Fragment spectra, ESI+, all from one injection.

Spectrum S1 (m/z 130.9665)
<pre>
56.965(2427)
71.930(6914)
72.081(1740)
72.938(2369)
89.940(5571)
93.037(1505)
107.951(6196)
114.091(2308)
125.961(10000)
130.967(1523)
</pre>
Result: Likely inorganic or metal-containing ion. Confidence 0.80. Retention 223 s.

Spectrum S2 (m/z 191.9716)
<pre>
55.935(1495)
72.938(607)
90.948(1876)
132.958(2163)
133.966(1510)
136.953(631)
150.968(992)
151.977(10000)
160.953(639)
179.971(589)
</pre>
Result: Likely inorganic or metal-containing ion. Confidence 0.80. Retention 224 s.

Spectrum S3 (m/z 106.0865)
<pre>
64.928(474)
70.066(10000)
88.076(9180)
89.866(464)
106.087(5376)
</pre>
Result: [M+H]+ of C4H11NO2, probably Diethanolamine, OCCNCCO. Class: Organonitrogen compounds. Confidence 0.87. Retention 225 s.
Peak assignments: 106.087 C4H12NO2+ (precursor); 88.076 C4H10NO+ loss of H2O; 70.066 C4H8N+ loss of 2 H2O
Possible structures for C4H11NO2 [M+H]+ (probability): Diethanolamine, OCCNCCO 0.87; something else 0.13

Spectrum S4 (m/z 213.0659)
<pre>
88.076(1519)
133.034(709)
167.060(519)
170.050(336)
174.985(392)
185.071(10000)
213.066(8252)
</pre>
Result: Ion C12H9N2O2+, likely [M+H]+ of C12H8N2O2; structure open. Confidence 0.74. Retention 224 s.
Peak assignments: 213.066 C12H9N2O2+ (precursor); 185.071 C11H9N2O+ loss of CO; 167.060 C11H7N2+ loss of CH2O2
Possible structures for C12H8N2O2 [M+H]+ (probability): 9H-pyrido[3,4-b]indole-3-carboxylic acid, O=C(O)c1cc2c(cn1)[nH]c1ccccc12 0.30; 9H-beta-carboline-3-carboxylic acid, O=C(O)c1cc2c3ccccc3nc-2c[nH]1 0.10; something else 0.60

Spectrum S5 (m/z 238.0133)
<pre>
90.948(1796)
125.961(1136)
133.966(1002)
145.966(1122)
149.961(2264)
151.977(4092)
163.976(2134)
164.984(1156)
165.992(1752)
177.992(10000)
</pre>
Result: Likely inorganic or metal-containing ion. Confidence 0.80. Retention 223 s.

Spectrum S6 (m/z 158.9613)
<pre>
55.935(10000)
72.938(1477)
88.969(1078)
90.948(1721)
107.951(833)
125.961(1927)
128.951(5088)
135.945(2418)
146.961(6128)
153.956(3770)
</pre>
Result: Likely inorganic or metal-containing ion. Confidence 0.80. Retention 222 s.

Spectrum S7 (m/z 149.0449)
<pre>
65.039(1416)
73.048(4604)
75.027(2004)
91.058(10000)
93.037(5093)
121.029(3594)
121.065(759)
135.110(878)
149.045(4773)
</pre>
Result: No annotation. Retention 224 s.

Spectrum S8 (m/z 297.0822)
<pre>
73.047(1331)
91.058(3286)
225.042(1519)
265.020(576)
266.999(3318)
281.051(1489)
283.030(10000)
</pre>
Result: Likely iron adduct ion: FeC10H25O4S+. Confidence 0.68. Retention 223 s.

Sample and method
Species: Escherichia coli
MS platform: Q Exactive HF
Preparation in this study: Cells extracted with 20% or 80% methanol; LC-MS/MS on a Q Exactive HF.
Genotype: cutA deletion
Extract: 80% methanol
Study: Native metabolomics with CutA (E.coli) and cell extracts
MassIVE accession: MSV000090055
